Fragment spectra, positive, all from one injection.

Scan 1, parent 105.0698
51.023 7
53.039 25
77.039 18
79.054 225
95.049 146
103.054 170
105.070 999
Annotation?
The ion is C8H9+. Possibly formed in the source. tR 268 s.

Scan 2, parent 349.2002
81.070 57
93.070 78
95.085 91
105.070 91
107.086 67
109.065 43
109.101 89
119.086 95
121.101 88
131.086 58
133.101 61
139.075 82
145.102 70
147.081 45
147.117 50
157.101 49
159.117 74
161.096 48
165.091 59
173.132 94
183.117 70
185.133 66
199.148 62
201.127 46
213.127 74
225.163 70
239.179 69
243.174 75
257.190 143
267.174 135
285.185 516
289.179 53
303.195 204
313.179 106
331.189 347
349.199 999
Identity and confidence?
Precursor loses H2O to 331.189, 2 H2O to 313.179, CH2O2 to 303.195, CH2O2 + H2O to 285.185. By mass alone: 165.091 C10H13O2+, 161.096 C11H13O+, 139.075 C8H11O2+, 119.086 C9H11+, 109.101 C8H13+, 109.065 C7H9O+, 107.086 C8H11+, 105.070 C8H9+, 95.085 C7H11+, 93.070 C7H9+, 81.070 C6H9+. Formula: undetermined. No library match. tR 272 s.

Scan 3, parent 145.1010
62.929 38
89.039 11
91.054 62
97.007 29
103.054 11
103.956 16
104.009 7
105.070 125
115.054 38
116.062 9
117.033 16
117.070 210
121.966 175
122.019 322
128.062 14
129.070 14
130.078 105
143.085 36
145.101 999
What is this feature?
The ion is C11H13+. Possibly formed in the source. tR 275 s.

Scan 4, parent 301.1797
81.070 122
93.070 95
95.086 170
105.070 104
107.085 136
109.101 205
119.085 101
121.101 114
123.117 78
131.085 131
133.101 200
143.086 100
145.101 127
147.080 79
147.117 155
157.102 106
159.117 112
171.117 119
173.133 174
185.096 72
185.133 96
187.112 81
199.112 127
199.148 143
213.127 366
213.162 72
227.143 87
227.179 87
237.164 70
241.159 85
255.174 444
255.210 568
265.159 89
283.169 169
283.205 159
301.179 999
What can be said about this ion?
The ion is C19H25O3+. Estimated probability 1.00. tR 276 s.
Assigned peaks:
  81.070 C6H9+
  93.070 C7H9+
  95.086 C7H11+
  105.070 C8H9+
  107.085 C8H11+
  109.101 C8H13+
  119.085 C9H11+
  123.117 C9H15+
  143.086 C11H11+
  147.080 C10H11O+
  185.096 C13H13O+
  185.133 C14H17+
  187.112 C13H15O+
  199.112 C14H15O+
  199.148 C15H19+
  213.127 C15H17O+ loss of C4H8O2
  227.143 C16H19O+ loss of C3H6O2
  227.179 C17H23+ loss of C2H2O3
  237.164 C18H21+ loss of CH2O2 + H2O
  241.159 C17H21O+ loss of C2H4O2
  255.174 C18H23O+ loss of CH2O2
  265.159 C19H21O+ loss of 2 H2O
  283.169 C19H23O2+ loss of H2O
  301.179 precursor

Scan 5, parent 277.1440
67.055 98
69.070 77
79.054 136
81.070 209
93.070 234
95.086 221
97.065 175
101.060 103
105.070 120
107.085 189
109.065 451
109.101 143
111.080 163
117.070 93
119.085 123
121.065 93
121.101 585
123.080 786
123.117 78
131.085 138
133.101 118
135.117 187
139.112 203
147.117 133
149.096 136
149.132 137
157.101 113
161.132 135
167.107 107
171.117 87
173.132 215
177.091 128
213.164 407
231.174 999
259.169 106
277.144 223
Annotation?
The ion is C16H21O4+. Estimated probability 0.99. tR 277 s.
Assigned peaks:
  67.055 C5H7+
  69.070 C5H9+
  79.054 C6H7+
  81.070 C6H9+
  93.070 C7H9+
  95.086 C7H11+
  97.065 C6H9O+
  101.060 C5H9O2+
  105.070 C8H9+
  107.085 C8H11+
  109.065 C7H9O+
  109.101 C8H13+
  111.080 C7H11O+
  117.070 C9H9+
  119.085 C9H11+
  121.065 C8H9O+
  123.080 C8H11O+
  123.117 C9H15+
  139.112 C9H15O+
  149.096 C10H13O+
  149.132 C11H17+
  161.132 C12H17+
  167.107 C10H15O2+
  177.091 C11H13O2+
  277.144 precursor

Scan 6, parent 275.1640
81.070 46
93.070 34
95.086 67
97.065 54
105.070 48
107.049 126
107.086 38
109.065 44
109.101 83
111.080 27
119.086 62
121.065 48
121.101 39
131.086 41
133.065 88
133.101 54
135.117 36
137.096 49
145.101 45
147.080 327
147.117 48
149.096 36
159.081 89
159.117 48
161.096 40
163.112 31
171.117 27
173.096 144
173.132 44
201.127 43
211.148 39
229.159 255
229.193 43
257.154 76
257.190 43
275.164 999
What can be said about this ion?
Tentatively Podocarpic acid, CC1(C(=O)O)CCCC2(C)c3cc(O)ccc3CCC12 or a related isomer (C17H22O3, [M+H]+). Estimated probability 0.51. tR 278 s.
Ranked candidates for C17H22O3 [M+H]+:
  Podocarpic acid, CC1(C(=O)O)CCCC2(C)c3cc(O)ccc3CCC12 0.33
  13-Hydroxy-8,11,13-podocarpatrien-18-oic acid, CC1(C(=O)O)CCCC2(C)c3ccc(O)cc3CCC12 0.16
  something else 0.51
Assigned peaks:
  81.070 C6H9+
  93.070 C7H9+
  95.086 C7H11+
  97.065 C6H9O+
  105.070 C8H9+
  107.049 C7H7O+
  107.086 C8H11+
  109.065 C7H9O+
  109.101 C8H13+
  111.080 C7H11O+
  119.086 C9H11+
  121.065 C8H9O+
  133.065 C9H9O+
  137.096 C9H13O+
  147.080 C10H11O+
  149.096 C10H13O+
  159.081 C11H11O+
  161.096 C11H13O+
  163.112 C11H15O+
  173.096 C12H13O+
  201.127 C14H17O+ loss of C3H6O2
  211.148 C16H19+ loss of CH2O2 + H2O
  229.159 C16H21O+ loss of CH2O2
  257.154 C17H21O2+ loss of H2O
  275.164 precursor

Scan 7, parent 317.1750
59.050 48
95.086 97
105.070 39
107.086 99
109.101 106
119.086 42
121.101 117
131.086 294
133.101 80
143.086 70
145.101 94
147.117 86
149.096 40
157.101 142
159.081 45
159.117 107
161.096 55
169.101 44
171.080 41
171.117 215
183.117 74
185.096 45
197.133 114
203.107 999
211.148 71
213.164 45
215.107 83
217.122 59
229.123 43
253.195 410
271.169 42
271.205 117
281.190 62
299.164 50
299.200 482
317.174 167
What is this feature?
The ion is C19H25O4+. A better scan would help confirm this. Estimated probability 0.98. tR 279 s.
Assigned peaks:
  59.050 C3H7O+
  95.086 C7H11+
  107.086 C8H11+
  109.101 C8H13+
  119.086 C9H11+
  143.086 C11H11+
  149.096 C10H13O+
  159.081 C11H11O+
  161.096 C11H13O+
  169.101 C13H13+
  171.080 C12H11O+
  183.117 C14H15+
  185.096 C13H13O+
  197.133 C15H17+
  203.107 C13H15O2+
  211.148 C16H19+
  213.164 C16H21+
  215.107 C14H15O2+
  217.122 C14H17O2+
  229.123 C15H17O2+ loss of C4H8O2
  271.169 C18H23O2+ loss of CH2O2
  299.164 C19H23O3+ loss of H2O
  317.174 precursor

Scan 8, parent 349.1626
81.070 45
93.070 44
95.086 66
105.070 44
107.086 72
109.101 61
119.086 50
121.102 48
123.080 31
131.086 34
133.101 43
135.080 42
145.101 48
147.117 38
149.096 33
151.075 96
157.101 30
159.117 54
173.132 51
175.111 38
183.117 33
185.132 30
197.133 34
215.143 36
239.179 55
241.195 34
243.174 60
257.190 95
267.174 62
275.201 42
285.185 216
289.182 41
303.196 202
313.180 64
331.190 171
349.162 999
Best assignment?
By mass alone: 151.075 C9H11O2+, 149.096 C10H13O+, 135.080 C9H11O+, 123.080 C8H11O+, 119.086 C9H11+, 109.101 C8H13+, 107.086 C8H11+, 105.070 C8H9+, 95.086 C7H11+, 93.070 C7H9+, 81.070 C6H9+. Formula: undetermined. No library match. tR 280 s.

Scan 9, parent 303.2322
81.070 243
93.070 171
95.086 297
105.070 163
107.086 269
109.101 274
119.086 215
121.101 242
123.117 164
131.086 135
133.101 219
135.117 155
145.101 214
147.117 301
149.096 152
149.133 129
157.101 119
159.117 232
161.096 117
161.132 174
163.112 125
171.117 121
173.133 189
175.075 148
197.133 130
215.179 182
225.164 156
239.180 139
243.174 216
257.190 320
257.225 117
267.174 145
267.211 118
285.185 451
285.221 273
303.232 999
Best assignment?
The ion is C20H31O2+. Estimated probability 1.00. tR 281 s.
Assigned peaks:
  81.070 C6H9+
  93.070 C7H9+
  95.086 C7H11+
  105.070 C8H9+
  107.086 C8H11+
  109.101 C8H13+
  119.086 C9H11+
  123.117 C9H15+
  149.096 C10H13O+
  149.133 C11H17+
  161.096 C11H13O+
  161.132 C12H17+
  163.112 C11H15O+
  175.075 C11H11O2+
  215.179 C16H23+ loss of C4H8O2
  225.164 C17H21+ loss of C3H10O2
  239.180 C18H23+ loss of C2H8O2
  243.174 C17H23O+ loss of C3H8O
  257.190 C18H25O+ loss of C2H6O
  267.211 C20H27+ loss of 2 H2O
  285.221 C20H29O+ loss of H2O
  303.232 precursor

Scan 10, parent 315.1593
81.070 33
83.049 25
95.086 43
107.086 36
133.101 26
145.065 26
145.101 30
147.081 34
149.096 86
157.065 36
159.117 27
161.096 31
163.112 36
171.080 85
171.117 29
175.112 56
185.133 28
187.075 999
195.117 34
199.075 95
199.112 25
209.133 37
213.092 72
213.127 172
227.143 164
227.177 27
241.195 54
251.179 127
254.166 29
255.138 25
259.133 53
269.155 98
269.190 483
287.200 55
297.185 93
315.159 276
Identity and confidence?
C19H23O4+; most likely C19H22O4 as [M+H]+. No structure assigned. Estimated probability 0.84. tR 284 s.
Ranked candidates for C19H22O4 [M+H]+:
  CC(=O)c1ccc2c(c1)C(=O)CC1C(C)(C(=O)O)CCCC21C 0.48
  something else 0.52
Assigned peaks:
  95.086 C7H11+
  149.096 C10H13O+
  171.080 C12H11O+
  175.112 C12H15O+
  187.075 C12H11O2+
  199.075 C13H11O2+
  213.092 C14H13O2+
  213.127 C15H17O+
  227.143 C16H19O+ loss of C3H4O3
  259.133 C16H19O3+ loss of C3H4O
  315.159 precursor

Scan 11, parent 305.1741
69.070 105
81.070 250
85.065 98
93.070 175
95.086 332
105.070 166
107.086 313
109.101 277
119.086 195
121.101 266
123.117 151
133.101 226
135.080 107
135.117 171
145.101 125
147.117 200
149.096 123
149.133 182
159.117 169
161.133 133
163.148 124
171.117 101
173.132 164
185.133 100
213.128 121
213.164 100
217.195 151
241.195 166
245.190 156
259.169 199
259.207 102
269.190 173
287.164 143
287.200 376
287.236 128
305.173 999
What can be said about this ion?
Best ion formula, uncertain: C18H25O4+. A better scan would help confirm this. Estimated probability 0.85. tR 285 s.
Assigned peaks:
  69.070 C5H9+
  81.070 C6H9+
  85.065 C5H9O+
  93.070 C7H9+
  95.086 C7H11+
  105.070 C8H9+
  107.086 C8H11+
  109.101 C8H13+
  119.086 C9H11+
  123.117 C9H15+
  135.080 C9H11O+
  149.096 C10H13O+
  149.133 C11H17+
  161.133 C12H17+
  163.148 C12H19+
  185.133 C14H17+
  213.128 C15H17O+ loss of C3H8O3
  213.164 C16H21+ loss of C2H4O4
  217.195 C16H25+ loss of C2O4
  259.169 C17H23O2+ loss of CH2O2
  287.164 C18H23O3+ loss of H2O
  305.173 precursor

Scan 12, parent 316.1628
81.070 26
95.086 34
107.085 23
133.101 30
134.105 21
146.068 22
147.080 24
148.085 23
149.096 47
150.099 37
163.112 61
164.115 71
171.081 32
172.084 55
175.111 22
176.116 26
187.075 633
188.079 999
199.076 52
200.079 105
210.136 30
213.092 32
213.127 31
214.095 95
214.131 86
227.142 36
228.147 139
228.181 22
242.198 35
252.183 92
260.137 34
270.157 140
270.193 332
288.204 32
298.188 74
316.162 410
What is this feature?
The ion is C19H23O4+. The selected precursor is its M+1 isotope peak. tR 286 s.

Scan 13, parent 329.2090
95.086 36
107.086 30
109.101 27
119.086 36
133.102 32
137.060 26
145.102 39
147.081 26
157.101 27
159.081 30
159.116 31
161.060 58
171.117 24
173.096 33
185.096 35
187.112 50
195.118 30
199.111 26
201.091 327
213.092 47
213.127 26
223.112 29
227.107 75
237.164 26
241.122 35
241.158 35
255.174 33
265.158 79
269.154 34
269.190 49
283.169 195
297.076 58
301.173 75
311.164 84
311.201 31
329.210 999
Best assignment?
Best ion formula, uncertain: C19H30NaO3+. This ion alone may not settle the call. tR 287 s.

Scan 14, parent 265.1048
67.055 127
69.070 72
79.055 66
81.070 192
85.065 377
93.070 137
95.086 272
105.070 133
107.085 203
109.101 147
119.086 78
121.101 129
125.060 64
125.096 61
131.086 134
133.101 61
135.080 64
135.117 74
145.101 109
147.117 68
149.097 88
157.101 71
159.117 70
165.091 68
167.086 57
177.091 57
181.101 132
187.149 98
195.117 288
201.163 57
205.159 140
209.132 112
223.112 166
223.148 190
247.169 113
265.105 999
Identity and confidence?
C12H18NaO5+; most likely C12H18O5 as [M+Na]+. No structure assigned. A better scan would help confirm this. Estimated probability 0.82. tR 288 s.
Assigned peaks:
  67.055 C5H7+
  69.070 C5H9+
  79.055 C6H7+
  81.070 C6H9+
  85.065 C5H9O+
  93.070 C7H9+
  95.086 C7H11+
  105.070 C8H9+
  107.085 C8H11+
  109.101 C8H13+
  119.086 C9H11+
  125.060 C7H9O2+
  125.096 C8H13O+
  135.080 C9H11O+
  149.097 C10H13O+
  165.091 C10H13O2+
  177.091 C11H13O2+ loss of CH5NaO3
  265.105 precursor

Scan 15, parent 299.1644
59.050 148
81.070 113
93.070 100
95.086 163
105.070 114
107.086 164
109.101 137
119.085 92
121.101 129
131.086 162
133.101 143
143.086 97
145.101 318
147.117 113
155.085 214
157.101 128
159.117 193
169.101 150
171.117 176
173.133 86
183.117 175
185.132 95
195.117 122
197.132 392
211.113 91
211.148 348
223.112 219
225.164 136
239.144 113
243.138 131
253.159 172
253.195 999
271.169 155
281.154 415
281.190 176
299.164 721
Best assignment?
The ion is C19H23O3+. Estimated probability 0.99. tR 288 s.
Assigned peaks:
  59.050 C3H7O+
  81.070 C6H9+
  93.070 C7H9+
  95.086 C7H11+
  105.070 C8H9+
  107.086 C8H11+
  109.101 C8H13+
  119.085 C9H11+
  143.086 C11H11+
  155.085 C12H11+
  169.101 C13H13+
  183.117 C14H15+
  185.132 C14H17+
  195.117 C15H15+
  197.132 C15H17+
  211.148 C16H19+ loss of C3H4O3
  223.112 C16H15O+ loss of C3H8O2
  225.164 C17H21+ loss of C2H2O3
  239.144 C17H19O+ loss of C2H4O2
  243.138 C16H19O2+ loss of C3H4O
  253.159 C18H21O+ loss of CH2O2
  271.169 C18H23O2+ loss of CO
  281.154 C19H21O2+ loss of H2O
  299.164 precursor

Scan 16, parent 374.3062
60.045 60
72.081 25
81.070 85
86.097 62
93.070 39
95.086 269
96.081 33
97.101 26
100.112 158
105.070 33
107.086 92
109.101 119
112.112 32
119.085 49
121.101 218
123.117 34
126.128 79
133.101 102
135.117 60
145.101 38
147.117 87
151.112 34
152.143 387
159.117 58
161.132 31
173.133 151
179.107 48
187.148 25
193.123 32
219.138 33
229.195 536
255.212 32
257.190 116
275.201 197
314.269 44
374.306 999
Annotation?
Best ion formula, uncertain: C24H40NO2+. Estimated probability 0.76. tR 292 s.
Assigned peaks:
  60.045 C2H6NO+
  72.081 C4H10N+
  81.070 C6H9+
  86.097 C5H12N+
  93.070 C7H9+
  95.086 C7H11+
  96.081 C6H10N+
  97.101 C7H13+
  100.112 C6H14N+
  105.070 C8H9+
  107.086 C8H11+
  109.101 C8H13+
  112.112 C7H14N+
  119.085 C9H11+
  123.117 C9H15+
  126.128 C8H16N+
  151.112 C10H15O+
  152.143 C10H18N+
  161.132 C12H17+
  179.107 C11H15O2+
  187.148 C14H19+
  193.123 C12H17O2+
  219.138 C14H19O2+
  229.195 C17H25+
  255.212 C19H27+
  257.190 C18H25O+
  275.201 C18H27O2+ loss of C6H13N
  374.306 precursor

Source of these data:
Source given for the study: environmental samples
Acquired on: Q Exactive
Preparation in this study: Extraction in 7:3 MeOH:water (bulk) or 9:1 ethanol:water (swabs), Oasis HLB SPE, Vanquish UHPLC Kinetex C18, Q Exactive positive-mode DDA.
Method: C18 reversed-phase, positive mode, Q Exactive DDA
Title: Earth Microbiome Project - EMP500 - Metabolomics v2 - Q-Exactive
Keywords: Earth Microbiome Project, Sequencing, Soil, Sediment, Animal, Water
